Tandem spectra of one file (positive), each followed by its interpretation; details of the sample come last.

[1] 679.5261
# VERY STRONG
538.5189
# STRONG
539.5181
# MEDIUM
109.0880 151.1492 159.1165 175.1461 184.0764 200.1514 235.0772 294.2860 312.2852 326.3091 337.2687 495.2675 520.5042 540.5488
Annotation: Likely inorganic or metal-containing ion. Confidence 0.80. RT = 11.6 min

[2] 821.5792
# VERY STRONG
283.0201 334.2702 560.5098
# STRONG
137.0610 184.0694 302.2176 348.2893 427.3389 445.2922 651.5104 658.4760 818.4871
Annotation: Best ion formula, uncertain: C46H82N2O8P+. This scan alone may not settle the call. Confidence 0.67. RT = 11.9 min.
Fragment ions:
  137.0610 C8H9O2+
  348.2893 C22H38NO2+

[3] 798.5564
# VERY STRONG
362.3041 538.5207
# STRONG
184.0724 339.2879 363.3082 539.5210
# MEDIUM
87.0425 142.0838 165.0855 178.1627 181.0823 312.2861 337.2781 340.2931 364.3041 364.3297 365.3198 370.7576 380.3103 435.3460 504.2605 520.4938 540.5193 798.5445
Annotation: Tentatively the lipid PI-Cer 34:0;O3 (C40H80NO12P, [M+H]+). This scan alone may not settle the call. Confidence 0.59. RT = 12.1 min.
Fragment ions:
  87.0425 C4H7O2+
  184.0724 C5H15NO4P+
  312.2861 C19H38NO2+
  339.2879 C21H39O3+
  362.3041 C23H40NO2+
  364.3041 C19H42NO5+
  435.3460 C27H47O4+
  504.2605 C20H43NO11P+
  538.5207 C34H68NO3+
  539.5210 C38H67O+
  540.5193 C37H66NO+
  798.5445 C40H81NO12P+ (precursor)

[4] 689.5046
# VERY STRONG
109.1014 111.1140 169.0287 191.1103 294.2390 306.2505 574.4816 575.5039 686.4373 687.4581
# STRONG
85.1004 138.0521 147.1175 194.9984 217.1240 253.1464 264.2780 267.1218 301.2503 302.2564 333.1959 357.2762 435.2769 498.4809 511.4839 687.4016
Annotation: Best ion formula, uncertain: C38H74O8P+. This scan alone may not settle the call. Confidence 0.68. RT = 12.1 min.
Fragment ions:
  85.1004 C6H13+
  109.1014 C8H13+
  147.1175 C11H15+
  217.1240 C14H17O2+
  267.1218 C14H19O5+
  301.2503 C21H33O+
  357.2762 C24H37O2+
  511.4839 C36H63O+
  575.5039 C37H67O4+
Possible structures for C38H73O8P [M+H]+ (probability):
  CCCCCCCCC=CCCCCCCCC(=O)OC(COC(=O)CCCCCCCCCCCCCCC)COP(=O)(O)OC (0.20)
  CCCCCCCCCC=CCCCCCCCC(=O)OC(COC(=O)CCCCCCCCCCCCCC)COP(=O)(O)OC (0.03)
  CCCCCCC=CCCCCCCCC(=O)OC(COC(=O)CCCCCCCCCCCCCCCCC)COP(=O)(O)OC (0.03)
  CCCCCCCC=CCCCCCCCC(=O)OC(COC(=O)CCCCCCCCCCCCCCCC)COP(=O)(O)OC (0.03)
  CCCCCCCCC=CCCCCCCCCCCCC(=O)OC(COC(=O)CCCCCCCCCCC)COP(=O)(O)OC (0.03)
  something else (0.68)

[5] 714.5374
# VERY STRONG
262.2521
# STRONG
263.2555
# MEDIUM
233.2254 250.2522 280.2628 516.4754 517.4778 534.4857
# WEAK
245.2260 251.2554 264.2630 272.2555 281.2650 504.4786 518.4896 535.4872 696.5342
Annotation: Best ion formula, uncertain: C36H76NO12+. The call may need more than this one scan. Confidence 0.53. RT = 12.3 min.
Fragment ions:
  233.2254 C17H29+
  250.2522 C17H32N+
  262.2521 C18H32N+
  280.2628 C18H34NO+
  516.4754 C34H62NO2+
  534.4857 C34H64NO3+

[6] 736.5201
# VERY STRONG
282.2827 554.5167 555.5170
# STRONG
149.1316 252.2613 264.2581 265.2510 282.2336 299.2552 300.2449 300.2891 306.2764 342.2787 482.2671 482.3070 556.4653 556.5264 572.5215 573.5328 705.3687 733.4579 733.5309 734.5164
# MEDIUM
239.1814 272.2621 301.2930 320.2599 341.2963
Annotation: Best ion formula, uncertain: C38H75NO10P+. This scan alone may not settle the call. Confidence 0.58. RT = 12.3 min.
Fragment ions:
  149.1316 C11H17+
  239.1814 C18H23+
  265.2510 C18H33O+
  299.2552 C18H35O3+
  300.2891 C18H38NO2+
  306.2764 C20H36NO+
  320.2599 C20H34NO2+
  342.2787 C23H36NO+
  554.5167 C34H68NO4+
  573.5328 C35H74O3P+

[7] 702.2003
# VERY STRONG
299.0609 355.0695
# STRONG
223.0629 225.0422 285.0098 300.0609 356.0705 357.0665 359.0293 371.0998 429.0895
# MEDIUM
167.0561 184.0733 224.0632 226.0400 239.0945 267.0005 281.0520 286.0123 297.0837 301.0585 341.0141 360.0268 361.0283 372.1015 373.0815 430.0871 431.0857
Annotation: Likely siloxane background ion. Confidence 0.95. RT = 12.6 min

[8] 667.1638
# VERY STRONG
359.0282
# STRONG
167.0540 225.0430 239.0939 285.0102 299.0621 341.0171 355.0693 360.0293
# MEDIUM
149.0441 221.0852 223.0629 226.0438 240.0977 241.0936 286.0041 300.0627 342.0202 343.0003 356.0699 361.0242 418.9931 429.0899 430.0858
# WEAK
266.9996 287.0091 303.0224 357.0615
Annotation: Likely siloxane background ion. Confidence 0.95. RT = 12.6 min

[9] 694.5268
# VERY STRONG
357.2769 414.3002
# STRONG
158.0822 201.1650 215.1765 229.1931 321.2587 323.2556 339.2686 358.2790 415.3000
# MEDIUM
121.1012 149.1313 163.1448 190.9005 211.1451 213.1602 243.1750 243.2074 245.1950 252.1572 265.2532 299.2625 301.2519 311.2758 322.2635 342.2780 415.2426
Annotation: Best ion formula, uncertain: C40H72NO8+. Another ion of the same compound would help confirm this. Confidence 0.73. RT = 13.3 min.
Fragment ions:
  121.1012 C9H13+
  149.1313 C11H17+
  158.0822 C7H12NO3+
  201.1650 C15H21+
  229.1931 C17H25+
  243.1750 C17H23O+
  252.1572 C14H22NO3+
  265.2532 C18H33O+
  301.2519 C21H33O+
  311.2758 C23H35+
  321.2587 C24H33+
  323.2556 C20H35O3+
  339.2686 C24H35O+
  342.2780 C23H36NO+
  357.2769 C24H37O2+

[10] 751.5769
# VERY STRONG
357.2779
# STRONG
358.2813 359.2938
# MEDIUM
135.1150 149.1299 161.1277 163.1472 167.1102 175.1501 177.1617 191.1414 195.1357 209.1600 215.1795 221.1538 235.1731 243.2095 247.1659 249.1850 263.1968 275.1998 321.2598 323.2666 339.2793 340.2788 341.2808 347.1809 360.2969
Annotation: Best ion formula, uncertain: C48H79O6+. Confidence 0.82. RT = 13.3 min.
Fragment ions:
  135.1150 C10H15+
  163.1472 C12H19+
  177.1617 C13H21+
  191.1414 C13H19O+
  195.1357 C12H19O2+
  215.1795 C16H23+
  221.1538 C14H21O2+
  243.2095 C18H27+
  249.1850 C16H25O2+
  275.1998 C18H27O2+
  341.2808 C24H37O+
  347.1809 C27H23+
  357.2779 C24H37O2+
  359.2938 C24H39O2+

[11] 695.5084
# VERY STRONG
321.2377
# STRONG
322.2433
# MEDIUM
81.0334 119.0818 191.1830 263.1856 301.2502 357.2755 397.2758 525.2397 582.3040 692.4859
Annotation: Best ion formula, uncertain: C40H71O9+. Another ion of the same compound would help confirm this. RT = 13.4 min

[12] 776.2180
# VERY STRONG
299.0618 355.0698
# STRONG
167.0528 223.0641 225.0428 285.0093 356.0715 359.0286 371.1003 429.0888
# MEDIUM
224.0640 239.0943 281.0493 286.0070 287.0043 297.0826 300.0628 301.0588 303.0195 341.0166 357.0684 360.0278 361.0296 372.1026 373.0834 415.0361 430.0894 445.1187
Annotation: Likely siloxane background ion. Confidence 0.95. RT = 13.5 min

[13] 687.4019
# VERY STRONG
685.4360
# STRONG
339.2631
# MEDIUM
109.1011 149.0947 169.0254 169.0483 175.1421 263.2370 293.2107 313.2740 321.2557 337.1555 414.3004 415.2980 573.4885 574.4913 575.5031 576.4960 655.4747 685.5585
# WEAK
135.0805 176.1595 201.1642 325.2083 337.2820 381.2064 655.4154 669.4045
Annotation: Best ion formula, uncertain: C44H56NaO5+. Another ion of the same compound would help confirm this. RT = 13.6 min

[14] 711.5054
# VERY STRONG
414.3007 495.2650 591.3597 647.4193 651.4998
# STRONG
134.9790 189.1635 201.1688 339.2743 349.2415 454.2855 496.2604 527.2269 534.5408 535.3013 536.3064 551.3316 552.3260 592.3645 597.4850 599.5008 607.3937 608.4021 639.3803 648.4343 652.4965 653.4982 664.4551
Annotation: Best ion formula, uncertain: C37H73N2NaO7P+. Another ion of the same compound would help confirm this. RT = 13.7 min

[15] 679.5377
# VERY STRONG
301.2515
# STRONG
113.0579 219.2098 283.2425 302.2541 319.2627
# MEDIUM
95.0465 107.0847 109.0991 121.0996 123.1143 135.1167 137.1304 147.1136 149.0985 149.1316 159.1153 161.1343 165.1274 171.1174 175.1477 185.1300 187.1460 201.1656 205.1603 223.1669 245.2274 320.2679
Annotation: Likely the lipid PE-Cer 34:0;O3 (C36H75N2O7P, [M+H]+). This scan alone may not settle the call. Confidence 0.71. RT = 13.8 min.
Fragment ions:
  107.0847 C8H11+
  113.0579 C6H9O2+
  121.0996 C9H13+
  135.1167 C10H15+
  147.1136 C6H15N2O2+
  149.1316 C11H17+
  159.1153 C12H15+
  161.1343 C12H17+
  165.1274 C11H17O+
  171.1174 C13H15+
  175.1477 C13H19+
  185.1300 C9H17N2O2+
  201.1656 C15H21+
  205.1603 C14H21O+
  219.2098 C16H27+
  245.2274 C18H29+
  283.2425 C21H31+

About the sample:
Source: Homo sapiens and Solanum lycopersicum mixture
MS platform: maXis
Preparation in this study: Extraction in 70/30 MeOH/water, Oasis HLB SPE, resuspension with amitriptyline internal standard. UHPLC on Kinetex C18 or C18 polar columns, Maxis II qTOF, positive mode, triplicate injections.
Extract: 70/30 methanol/water, SPE Oasis HLB
Serum percent: 0
Material: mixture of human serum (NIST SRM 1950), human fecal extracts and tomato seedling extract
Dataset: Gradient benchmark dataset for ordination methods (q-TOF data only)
